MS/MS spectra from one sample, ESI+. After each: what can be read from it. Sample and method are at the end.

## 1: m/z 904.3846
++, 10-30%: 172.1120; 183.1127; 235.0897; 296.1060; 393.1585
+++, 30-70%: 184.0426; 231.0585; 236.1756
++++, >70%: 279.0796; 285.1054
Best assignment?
Small ions: 172.1120 C12H14N+. Retention time: 6.2 min.

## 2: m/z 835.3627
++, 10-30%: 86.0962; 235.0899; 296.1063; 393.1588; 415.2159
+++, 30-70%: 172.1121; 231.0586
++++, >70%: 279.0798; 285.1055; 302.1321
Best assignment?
Small ions: 172.1121 C12H14N+, 86.0962 C5H12N+. Retention time: 5.9 min.

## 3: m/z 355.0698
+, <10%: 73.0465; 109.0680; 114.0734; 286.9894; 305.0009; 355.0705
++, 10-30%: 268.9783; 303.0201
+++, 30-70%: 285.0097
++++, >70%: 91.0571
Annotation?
Reads as siloxane background ion. Confidence 0.95. Retention time: 3.9 min.

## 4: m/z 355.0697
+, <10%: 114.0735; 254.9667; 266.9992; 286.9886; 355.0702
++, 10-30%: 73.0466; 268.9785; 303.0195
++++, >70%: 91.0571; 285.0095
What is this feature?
Reads as siloxane background ion. Confidence 0.95. Retention time: 3.3 min.

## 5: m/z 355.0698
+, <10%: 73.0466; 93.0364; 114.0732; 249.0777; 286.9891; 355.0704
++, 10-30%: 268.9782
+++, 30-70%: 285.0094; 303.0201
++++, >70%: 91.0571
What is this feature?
Reads as siloxane background ion. Confidence 0.95. Retention time: 3.7 min.

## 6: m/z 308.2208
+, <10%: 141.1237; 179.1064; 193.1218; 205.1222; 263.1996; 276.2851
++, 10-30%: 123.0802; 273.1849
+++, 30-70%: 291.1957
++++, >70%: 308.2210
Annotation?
Neutral losses: CH3NO to 263.1996. Small ions: 123.0802 C8H11O+. Retention time: 5.8 min.

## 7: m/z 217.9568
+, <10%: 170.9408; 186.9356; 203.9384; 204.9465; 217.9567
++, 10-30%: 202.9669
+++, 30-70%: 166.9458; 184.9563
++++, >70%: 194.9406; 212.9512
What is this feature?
Reads as inorganic or metal-containing ion. Confidence 0.80. Retention time: 3.1 min.

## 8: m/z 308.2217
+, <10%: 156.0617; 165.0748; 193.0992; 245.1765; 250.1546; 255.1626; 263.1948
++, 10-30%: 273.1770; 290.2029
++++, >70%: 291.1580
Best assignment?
The ion is C18H30NO3+. A better scan would help confirm this. Much of the strong signal is not assigned to this ion. Retention time: 6.3 min.

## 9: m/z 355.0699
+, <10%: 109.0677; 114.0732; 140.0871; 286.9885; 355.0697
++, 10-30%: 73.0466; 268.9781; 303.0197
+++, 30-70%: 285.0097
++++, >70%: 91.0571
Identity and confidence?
Reads as siloxane background ion. Confidence 0.95. Retention time: 4.2 min.

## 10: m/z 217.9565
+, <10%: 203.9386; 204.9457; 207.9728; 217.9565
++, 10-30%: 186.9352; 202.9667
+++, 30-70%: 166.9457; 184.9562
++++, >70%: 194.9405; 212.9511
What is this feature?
Reads as inorganic or metal-containing ion. Confidence 0.80. Retention time: 3.2 min.

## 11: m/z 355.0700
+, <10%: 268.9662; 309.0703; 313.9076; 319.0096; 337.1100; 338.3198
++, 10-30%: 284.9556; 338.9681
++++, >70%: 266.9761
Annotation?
Reads as siloxane background ion. A better scan would help confirm this. Confidence 0.93. Retention time: 4.3 min.

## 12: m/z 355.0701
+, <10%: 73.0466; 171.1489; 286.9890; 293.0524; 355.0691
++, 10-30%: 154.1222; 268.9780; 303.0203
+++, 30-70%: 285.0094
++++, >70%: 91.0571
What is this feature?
Reads as siloxane background ion. Confidence 0.95. Retention time: 5.8 min.

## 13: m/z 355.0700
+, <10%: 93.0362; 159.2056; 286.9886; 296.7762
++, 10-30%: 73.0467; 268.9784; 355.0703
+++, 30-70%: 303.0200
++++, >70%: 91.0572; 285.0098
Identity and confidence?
Reads as siloxane background ion. Confidence 0.95. Retention time: 4.3 min.

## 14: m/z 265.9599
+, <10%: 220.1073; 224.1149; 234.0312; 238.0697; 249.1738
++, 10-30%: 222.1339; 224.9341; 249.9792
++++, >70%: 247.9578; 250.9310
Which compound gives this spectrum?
Reads as inorganic or metal-containing ion. Confidence 0.65. Retention time: 4.4 min.

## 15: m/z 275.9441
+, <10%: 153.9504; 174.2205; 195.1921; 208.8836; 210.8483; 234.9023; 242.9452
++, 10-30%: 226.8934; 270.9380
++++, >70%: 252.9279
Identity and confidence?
Reads as inorganic or metal-containing ion. Confidence 0.65. Retention time: 3.3 min.

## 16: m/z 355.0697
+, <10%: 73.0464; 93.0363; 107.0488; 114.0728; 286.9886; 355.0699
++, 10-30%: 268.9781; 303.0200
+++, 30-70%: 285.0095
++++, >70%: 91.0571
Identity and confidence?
Reads as siloxane background ion. Confidence 0.95. Retention time: 3.1 min.

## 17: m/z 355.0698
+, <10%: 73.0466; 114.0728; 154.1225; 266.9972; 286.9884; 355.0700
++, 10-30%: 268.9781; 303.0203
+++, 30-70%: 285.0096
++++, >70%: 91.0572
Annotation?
Reads as siloxane background ion. Confidence 0.95. Retention time: 4.7 min.

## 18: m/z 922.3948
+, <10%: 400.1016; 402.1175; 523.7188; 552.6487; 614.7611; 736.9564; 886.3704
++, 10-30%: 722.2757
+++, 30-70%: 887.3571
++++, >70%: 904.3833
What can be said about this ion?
Neutral losses: H2O to 904.3833, H2O + NH3 to 887.3571. Retention time: 6.3 min.

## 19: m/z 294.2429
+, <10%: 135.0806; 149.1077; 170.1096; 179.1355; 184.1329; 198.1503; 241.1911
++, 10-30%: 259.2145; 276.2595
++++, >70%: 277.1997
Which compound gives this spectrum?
The ion is C18H32NO2+. A better scan would help confirm this. Much of the strong signal is not assigned to this ion. Retention time: 6.3 min.

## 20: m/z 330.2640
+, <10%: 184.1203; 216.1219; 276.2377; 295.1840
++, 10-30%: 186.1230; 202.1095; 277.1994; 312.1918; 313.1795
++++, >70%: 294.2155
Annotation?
Ion formula probably C18H36NO4+. Much of the strong signal is not assigned to this ion. Retention time: 6.5 min.

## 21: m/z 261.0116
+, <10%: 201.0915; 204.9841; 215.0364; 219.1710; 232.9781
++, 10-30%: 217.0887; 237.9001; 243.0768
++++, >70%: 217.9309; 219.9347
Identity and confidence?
Reads as inorganic or metal-containing ion. A better scan would help confirm this. Confidence 0.78. Retention time: 3.2 min.

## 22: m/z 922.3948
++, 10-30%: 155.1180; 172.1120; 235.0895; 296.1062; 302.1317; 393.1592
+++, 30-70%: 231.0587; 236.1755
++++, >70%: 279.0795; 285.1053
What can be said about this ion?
Small ions: 172.1120 C12H14N+, 155.1180 C8H15N2O+. Retention time: 6.2 min.

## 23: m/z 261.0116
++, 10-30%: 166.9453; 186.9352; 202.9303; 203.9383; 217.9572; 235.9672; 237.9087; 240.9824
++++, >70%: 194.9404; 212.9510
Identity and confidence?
Reads as inorganic or metal-containing ion. Confidence 0.80. Retention time: 3.2 min.

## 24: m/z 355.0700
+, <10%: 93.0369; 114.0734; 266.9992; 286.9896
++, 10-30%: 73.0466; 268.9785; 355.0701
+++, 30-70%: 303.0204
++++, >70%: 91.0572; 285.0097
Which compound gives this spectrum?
Reads as siloxane background ion. Confidence 0.95. Retention time: 3.0 min.

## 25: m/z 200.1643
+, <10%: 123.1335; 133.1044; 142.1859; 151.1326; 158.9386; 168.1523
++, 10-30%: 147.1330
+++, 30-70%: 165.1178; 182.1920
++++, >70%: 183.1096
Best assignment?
Ion formula probably C11H22NO2+. Much of the strong signal is not assigned to this ion. Retention time: 5.4 min.

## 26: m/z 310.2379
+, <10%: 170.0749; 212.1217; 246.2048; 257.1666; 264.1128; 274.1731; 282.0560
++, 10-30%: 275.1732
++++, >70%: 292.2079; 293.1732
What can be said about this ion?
The ion is C18H32NO3+. A better scan would help confirm this. Much of the strong signal is not assigned to this ion. Retention time: 5.9 min.

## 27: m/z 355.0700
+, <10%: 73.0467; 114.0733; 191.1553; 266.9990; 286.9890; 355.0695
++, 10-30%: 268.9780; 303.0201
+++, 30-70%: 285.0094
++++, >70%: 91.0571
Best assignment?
Reads as siloxane background ion. Confidence 0.95. Retention time: 3.6 min.

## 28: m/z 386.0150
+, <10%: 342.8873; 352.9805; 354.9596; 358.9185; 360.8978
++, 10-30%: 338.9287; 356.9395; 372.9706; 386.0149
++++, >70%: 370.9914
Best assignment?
Reads as inorganic or metal-containing ion. Confidence 0.80. Retention time: 4.3 min.

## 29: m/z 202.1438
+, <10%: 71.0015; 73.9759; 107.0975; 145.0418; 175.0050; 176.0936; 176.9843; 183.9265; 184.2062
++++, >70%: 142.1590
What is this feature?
Likely formula C10H19NO3 ([M+H]+, ion C10H20NO3+). Confidence 0.74. Retention time: 4.5 min.
Ranked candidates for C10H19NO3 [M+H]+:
Capryloylglycine, CCCCCCCC(=O)NCC(=O)O (18%)
none of these (82%)

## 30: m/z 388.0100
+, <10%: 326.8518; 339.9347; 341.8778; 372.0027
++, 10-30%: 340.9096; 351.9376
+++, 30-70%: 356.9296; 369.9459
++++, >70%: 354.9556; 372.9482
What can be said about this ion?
Reads as inorganic or metal-containing ion. Confidence 0.65. Retention time: 4.4 min.

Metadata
Sample origin: Cyanobacteria
MS platform: LTQ Orbitrap Elite
Study design: High-resolution MS2 and MS3 fragmentation experiments on the cyanobacterial natural product toronamide, acquired in targeted and data-dependent modes with HCD and CID. The runs compare acquisition methods rather than biological conditions.
Preparation in this study: LTQ Orbitrap Elite, high-resolution Orbitrap readout; targeted and DDA MS2 and MS3 with HCD and CID fragmentation.
Material: toronamide
Run type: standard
Method: MS2 CID and HCD
Title: Toronamide high-resolution MS2 and MS3
Keywords: Toronamide, MS3, Fragmentation Trees
